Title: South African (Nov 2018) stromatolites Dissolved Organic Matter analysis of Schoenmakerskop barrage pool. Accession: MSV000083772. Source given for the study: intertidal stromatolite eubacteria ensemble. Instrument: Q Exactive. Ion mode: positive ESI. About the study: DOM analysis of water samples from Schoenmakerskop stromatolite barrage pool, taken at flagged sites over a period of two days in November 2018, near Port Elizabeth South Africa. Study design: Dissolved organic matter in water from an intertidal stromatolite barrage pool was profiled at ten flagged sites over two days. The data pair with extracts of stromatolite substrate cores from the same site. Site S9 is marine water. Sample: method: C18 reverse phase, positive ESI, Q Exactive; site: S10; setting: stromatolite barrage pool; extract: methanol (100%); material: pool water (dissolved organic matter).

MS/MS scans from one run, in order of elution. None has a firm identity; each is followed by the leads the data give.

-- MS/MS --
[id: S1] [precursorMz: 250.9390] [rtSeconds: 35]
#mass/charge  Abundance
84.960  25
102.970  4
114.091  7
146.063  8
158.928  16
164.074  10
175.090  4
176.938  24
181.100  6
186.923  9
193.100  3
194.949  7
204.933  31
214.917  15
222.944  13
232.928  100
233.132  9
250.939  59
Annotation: Likely inorganic or metal-containing ion. Confidence 0.80.

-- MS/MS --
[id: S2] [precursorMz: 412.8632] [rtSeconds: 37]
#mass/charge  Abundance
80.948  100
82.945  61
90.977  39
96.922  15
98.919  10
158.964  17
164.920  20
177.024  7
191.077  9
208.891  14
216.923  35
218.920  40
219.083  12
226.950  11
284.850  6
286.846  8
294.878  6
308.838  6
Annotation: Likely inorganic or metal-containing ion. Confidence 0.80.

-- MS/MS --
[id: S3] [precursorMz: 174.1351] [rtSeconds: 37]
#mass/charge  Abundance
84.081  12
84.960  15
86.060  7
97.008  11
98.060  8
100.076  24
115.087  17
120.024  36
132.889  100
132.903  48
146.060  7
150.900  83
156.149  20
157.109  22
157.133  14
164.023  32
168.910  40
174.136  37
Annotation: Ion formula C6H16N5O+; adduct and structure open. This scan alone may not settle the call. Much of the strong signal is not assigned to this ion.

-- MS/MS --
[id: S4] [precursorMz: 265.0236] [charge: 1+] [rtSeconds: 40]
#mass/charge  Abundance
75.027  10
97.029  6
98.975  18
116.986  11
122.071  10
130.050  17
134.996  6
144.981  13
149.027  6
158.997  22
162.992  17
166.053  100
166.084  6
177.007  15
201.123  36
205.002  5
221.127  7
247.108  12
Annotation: Likely calcium adduct ion: CaC7H13O8+. This scan alone may not settle the call. Confidence 0.90.

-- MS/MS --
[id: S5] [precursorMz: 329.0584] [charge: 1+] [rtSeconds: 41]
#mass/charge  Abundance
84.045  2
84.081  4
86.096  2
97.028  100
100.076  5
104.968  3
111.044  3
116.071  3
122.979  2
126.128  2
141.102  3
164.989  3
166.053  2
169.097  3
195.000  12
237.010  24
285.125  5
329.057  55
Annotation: By mass alone: 97.028 C5H5O2+. Candidate ion formulas, none certain: C8H17N4O6S2+ 0.12. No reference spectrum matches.

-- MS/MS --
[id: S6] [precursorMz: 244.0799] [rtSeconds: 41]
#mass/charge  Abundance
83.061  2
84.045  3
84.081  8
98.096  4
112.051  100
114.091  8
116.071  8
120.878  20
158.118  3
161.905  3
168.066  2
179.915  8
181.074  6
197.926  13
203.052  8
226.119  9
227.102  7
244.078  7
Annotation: By mass alone: 116.071 C5H10NO2+, 114.091 C6H12NO+, 112.051 C4H6N3O+, 84.081 C5H10N+. Formula: undetermined. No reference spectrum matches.

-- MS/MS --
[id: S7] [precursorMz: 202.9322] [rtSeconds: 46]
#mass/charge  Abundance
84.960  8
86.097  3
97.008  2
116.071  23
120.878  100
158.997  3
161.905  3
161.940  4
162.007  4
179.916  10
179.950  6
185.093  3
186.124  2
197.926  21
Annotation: Likely inorganic or metal-containing ion. Confidence 0.80.

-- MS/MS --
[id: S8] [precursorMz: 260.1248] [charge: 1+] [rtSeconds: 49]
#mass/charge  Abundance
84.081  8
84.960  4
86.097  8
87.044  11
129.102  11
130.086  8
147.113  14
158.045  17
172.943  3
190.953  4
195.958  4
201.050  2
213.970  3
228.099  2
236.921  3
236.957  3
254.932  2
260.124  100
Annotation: Precursor loses CH4O to 228.099, C3H9N to 201.050. By mass alone: 158.045 C6H8NO4+, 147.113 C6H15N2O2+, 130.086 C6H12NO2+, 129.102 C6H13N2O+, 87.044 C4H7O2+, 86.097 C5H12N+, 84.081 C5H10N+. Formula: undetermined. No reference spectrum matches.

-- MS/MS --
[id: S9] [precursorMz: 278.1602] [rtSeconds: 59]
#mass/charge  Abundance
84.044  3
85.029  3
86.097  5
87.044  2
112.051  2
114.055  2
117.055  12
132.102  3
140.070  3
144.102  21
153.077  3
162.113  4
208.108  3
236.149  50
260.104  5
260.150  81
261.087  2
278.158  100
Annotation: A weak lead: LDGTS 2:0, C12H23NO6, [M+H]+. Confidence 0.55.
Peak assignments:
- 86.097: C5H12N+
- 117.055: C5H9O3+
- 144.102: C7H14NO2+
- 162.113: C7H16NO3+
- 236.149: C10H22NO5+ loss of C2H2O
- 260.150: C12H22NO5+ loss of H2O
- 278.158: C12H24NO6+ precursor

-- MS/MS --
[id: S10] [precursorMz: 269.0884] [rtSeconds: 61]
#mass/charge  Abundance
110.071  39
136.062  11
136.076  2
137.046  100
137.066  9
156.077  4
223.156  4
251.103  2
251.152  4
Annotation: Likely Inosine, O=c1nc[nH]c2c1ncn2C1OC(CO)C(O)C1O (C10H12N4O5, [M+H]+). Class: Purine nucleosides. Confidence 0.85.
Ranked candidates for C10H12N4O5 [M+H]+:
- Inosine, O=c1nc[nH]c2c1ncn2C1OC(CO)C(O)C1O, p=0.85
- Allopurinol riboside, OCC1OC(n2ncc3c(O)ncnc32)C(O)C1O, p=0.07
- none of these, p=0.08
Peak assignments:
- 110.071: C5H8N3+
- 137.046: C5H5N4O+ (*n1cnc2c(=O)nc[nH]c21)
- 156.077: C6H10N3O2+

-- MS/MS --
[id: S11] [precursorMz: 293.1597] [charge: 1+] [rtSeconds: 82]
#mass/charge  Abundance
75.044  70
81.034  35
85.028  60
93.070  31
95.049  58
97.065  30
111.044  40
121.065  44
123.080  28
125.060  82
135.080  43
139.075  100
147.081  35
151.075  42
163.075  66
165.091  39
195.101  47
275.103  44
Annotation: By mass alone: 97.065 C6H9O+, 93.070 C7H9+, 85.028 C4H5O2+, 81.034 C5H5O+, 75.044 C3H7O2+. Formula: undetermined. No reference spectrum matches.

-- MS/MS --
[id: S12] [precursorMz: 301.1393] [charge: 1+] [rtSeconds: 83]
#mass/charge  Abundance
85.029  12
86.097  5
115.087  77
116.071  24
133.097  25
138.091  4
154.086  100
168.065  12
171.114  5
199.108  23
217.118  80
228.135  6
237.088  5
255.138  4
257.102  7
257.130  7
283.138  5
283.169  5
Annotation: Ion C13H21N2O6+, likely [M+H]+ of C13H20N2O6; structure open. Confidence 0.77.
Peak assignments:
- 85.029: C4H5O2+
- 86.097: C5H12N+
- 115.087: C5H11N2O+
- 116.071: C5H10NO2+
- 138.091: C8H12NO+
- 154.086: C8H12NO2+
- 168.065: C8H10NO3+
- 199.108: C9H15N2O3+
- 217.118: C9H17N2O4+ loss of C4H4O2
- 257.102: C12H17O6+ loss of CH4N2

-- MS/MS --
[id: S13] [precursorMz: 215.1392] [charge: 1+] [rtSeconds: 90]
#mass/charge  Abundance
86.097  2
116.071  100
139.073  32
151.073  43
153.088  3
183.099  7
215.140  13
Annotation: Ion C10H19N2O3+, likely [M+H]+ of C10H18N2O3; structure open. Class: Carboxylic acids and derivatives. Confidence 0.86.
Ranked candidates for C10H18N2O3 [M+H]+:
- 1-[2-(propan-2-ylamino)acetyl]pyrrolidine-2-carboxylic acid, CC(C)NCC(=O)N1CCCC1C(=O)O, p=0.08
- Valylproline, CC(C)C(N)C(=O)N1CCCC1C(=O)O, p=0.05
- none of these, p=0.87
Peak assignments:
- 116.071: C5H10NO2+ loss of C5H9NO
- 215.140: C10H19N2O3+ precursor

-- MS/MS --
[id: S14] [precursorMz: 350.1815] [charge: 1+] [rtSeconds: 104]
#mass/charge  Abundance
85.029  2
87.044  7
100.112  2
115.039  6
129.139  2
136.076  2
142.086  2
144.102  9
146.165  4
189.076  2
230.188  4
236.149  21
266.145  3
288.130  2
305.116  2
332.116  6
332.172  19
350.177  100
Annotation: Precursor loses H2O to 332.172. By mass alone: 146.165 C7H20N3+, 144.102 C7H14NO2+, 142.086 C7H12NO2+, 136.076 C8H10NO+, 129.139 C7H17N2+, 115.039 C5H7O3+, 100.112 C6H14N+, 87.044 C4H7O2+, 85.029 C4H5O2+. Formula: undetermined. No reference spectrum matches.

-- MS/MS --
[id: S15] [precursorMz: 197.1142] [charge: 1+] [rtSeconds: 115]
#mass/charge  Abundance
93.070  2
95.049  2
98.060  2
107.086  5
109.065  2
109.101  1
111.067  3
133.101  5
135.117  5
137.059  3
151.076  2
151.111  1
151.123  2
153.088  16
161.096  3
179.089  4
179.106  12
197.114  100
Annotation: Ion formula probably C7H13N6O+. The call may need more than this one scan.

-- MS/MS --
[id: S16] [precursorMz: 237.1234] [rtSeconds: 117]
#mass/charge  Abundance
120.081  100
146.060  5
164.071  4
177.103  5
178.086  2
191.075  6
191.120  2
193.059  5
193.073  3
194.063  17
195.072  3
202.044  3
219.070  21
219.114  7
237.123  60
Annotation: Ion C12H17N2O3+, likely [M+H]+ of C12H16N2O3; structure open. This scan alone may not settle the call. Confidence 0.85.
Peak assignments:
- 120.081: C8H10N+
- 146.060: C9H8NO+ loss of C3H9NO2
- 177.103: C10H13N2O+ loss of C2H4O2
- 219.114: C12H15N2O2+ loss of H2O
- 237.123: C12H17N2O3+ precursor

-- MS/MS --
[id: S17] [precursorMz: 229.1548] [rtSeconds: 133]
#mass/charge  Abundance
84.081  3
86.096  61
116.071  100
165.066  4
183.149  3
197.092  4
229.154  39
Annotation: [M+H]+ of C11H20N2O3; a weak lead is H-Ile-Pro-OH, CCC(C)C(N)C(=O)N1CCCC1C(=O)O or something close to it. Class: Carboxylic acids and derivatives. Confidence 0.50.
Ranked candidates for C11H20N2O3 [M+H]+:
- H-Ile-Pro-OH, CCC(C)C(N)C(=O)N1CCCC1C(=O)O, p=0.18
- Leucylproline, CC(C)CC(N)C(=O)N1CCCC1C(=O)O, p=0.14
- none of these, p=0.68
Peak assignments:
- 86.096: C5H12N+
- 116.071: C5H10NO2+
- 229.154: C11H21N2O3+ precursor

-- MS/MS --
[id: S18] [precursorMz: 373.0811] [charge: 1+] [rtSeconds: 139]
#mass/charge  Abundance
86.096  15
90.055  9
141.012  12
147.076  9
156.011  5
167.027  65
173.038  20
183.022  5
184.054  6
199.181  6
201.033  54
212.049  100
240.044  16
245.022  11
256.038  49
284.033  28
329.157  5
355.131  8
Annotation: Candidate ion formulas, none certain: C13H17N4O7S+ 0.63. If right, neutral C13H16N4O7S, [M+H]+. Under C13H17N4O7S+: fragments: 284.033 C10H10N3O5S+, 256.038 C9H10N3O4S+, 245.022 C8H9N2O5S+, 240.044 C9H10N3O3S+, 212.049 C8H10N3O2S+, 201.033 C7H9N2O3S+, 184.054 C7H10N3OS+, 183.022 C7H7N2O2S+, 173.038 C6H9N2O2S+, 167.027 C7H7N2OS+, 156.011 C6H6NO2S+, 147.076 C5H11N2O3+, 141.012 C5H5N2OS+, 90.055 C3H8NO2+, 86.096 C5H12N+. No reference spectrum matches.

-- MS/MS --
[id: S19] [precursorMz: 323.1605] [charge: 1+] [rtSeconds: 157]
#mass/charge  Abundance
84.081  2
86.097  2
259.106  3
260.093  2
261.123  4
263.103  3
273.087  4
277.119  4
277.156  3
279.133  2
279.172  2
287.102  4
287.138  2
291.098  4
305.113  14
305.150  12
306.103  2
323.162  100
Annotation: Ion formula probably C16H23N2O5+. The call may need more than this one scan. Confidence 0.63.
Peak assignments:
- 84.081: C5H10N+
- 86.097: C5H12N+
- 261.123: C14H17N2O3+ loss of C2H6O2
- 263.103: C13H15N2O4+ loss of C3H8O
- 277.119: C14H17N2O4+ loss of C2H6O
- 279.133: C14H19N2O4+ loss of C2H4O
- 287.138: C16H19N2O3+ loss of 2 H2O
- 305.150: C16H21N2O4+ loss of H2O
- 323.162: C16H23N2O5+ precursor

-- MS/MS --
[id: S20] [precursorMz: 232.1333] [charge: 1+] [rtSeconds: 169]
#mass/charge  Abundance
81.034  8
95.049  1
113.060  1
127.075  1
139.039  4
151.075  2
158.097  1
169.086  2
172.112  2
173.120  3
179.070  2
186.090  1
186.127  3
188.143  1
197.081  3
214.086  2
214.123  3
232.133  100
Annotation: Ion C14H18NO2+, likely [M+H]+ of C14H17NO2; structure open. Confidence 0.71.
Peak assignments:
- 81.034: C5H5O+
- 95.049: C6H7O+
- 113.060: C6H9O2+
- 127.075: C7H11O2+
- 151.075: C9H11O2+ loss of C5H7N
- 158.097: C11H12N+ loss of C3H6O2
- 172.112: C12H14N+ loss of C2H4O2
- 173.120: C12H15N+•
- 186.127: C13H16N+ loss of CH2O2
- 188.143: C13H18N+ loss of CO2
- 214.123: C14H16NO+ loss of H2O
- 232.133: C14H18NO2+ precursor

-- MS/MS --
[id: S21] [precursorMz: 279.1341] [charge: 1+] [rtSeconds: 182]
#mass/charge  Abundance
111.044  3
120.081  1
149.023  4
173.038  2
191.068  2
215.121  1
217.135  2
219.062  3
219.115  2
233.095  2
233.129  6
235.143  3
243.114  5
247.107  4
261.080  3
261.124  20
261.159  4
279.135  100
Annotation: Ion C14H19N2O4+, likely [M+H]+ of C14H18N2O4; structure open. Confidence 0.81.
Peak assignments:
- 111.044: C6H7O2+
- 120.081: C8H10N+
- 149.023: C8H5O3+
- 233.129: C13H17N2O2+ loss of CH2O2
- 235.143: C13H19N2O2+ loss of CO2
- 243.114: C14H15N2O2+ loss of 2 H2O
- 247.107: C13H15N2O3+ loss of CH4O
- 261.124: C14H17N2O3+ loss of H2O
- 279.135: C14H19N2O4+ precursor

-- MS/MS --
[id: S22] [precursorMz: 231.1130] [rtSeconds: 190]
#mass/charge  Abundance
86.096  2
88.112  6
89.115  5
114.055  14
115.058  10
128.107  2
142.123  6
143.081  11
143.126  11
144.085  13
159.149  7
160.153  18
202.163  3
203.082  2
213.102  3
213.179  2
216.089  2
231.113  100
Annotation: Ion formula probably C13H15N2O2+. The call may need more than this one scan.

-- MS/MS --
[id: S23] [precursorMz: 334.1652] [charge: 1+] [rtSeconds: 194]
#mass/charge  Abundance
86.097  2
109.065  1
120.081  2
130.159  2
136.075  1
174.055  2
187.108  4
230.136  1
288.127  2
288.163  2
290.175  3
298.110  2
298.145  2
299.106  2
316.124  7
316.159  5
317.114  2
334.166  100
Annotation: Ion formula probably C18H24NO5+.

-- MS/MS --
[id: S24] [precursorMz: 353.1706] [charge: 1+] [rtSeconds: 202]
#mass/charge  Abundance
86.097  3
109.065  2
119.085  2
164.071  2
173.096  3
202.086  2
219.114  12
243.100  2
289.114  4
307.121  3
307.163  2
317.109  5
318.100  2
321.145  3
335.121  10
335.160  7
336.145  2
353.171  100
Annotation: Precursor loses H2O to 335.160, CH4O to 321.145. By mass alone: 119.085 C9H11+, 109.065 C7H9O+, 86.097 C5H12N+. Formula: undetermined. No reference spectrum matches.

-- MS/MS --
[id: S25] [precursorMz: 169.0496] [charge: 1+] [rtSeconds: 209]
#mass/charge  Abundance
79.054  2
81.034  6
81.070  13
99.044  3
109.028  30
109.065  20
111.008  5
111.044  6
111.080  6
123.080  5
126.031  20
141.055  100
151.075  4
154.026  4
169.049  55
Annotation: [M+H]+ of C8H8O4; best candidate, uncertain: 2,6-Dimethoxyquinone, COC1=CC(=O)C=C(OC)C1=O. Class: Organooxygen compounds. Confidence 0.67.
Ranked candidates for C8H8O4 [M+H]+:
- 2,6-Dimethoxyquinone, COC1=CC(=O)C=C(OC)C1=O, p=0.67
- 2,5-Dimethoxy-1,4-benzoquinone, COC1=CC(=O)C(OC)=CC1=O, p=0.08
- 4,5-dimethoxycyclohexa-3,5-diene-1,2-dione, COC1=CC(=O)C(=O)C=C1OC, p=0.07
- 3,5-dimethoxycyclohexa-3,5-diene-1,2-dione, COC1=CC(=O)C(=O)C(OC)=C1, p=0.03
- none of these, p=0.15
Peak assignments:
- 81.034: C5H5O+ loss of C3H4O3
- 81.070: C6H9+ loss of C2O4
- 109.028: C6H5O2+ loss of C2H4O2
- 111.008: C5H3O3+ loss of C3H6O
- 111.044: C6H7O2+ loss of C2H2O2
- 126.031: C6H6O3+•
- 141.055: C7H9O3+ loss of CO
- 169.049: C8H9O4+ precursor
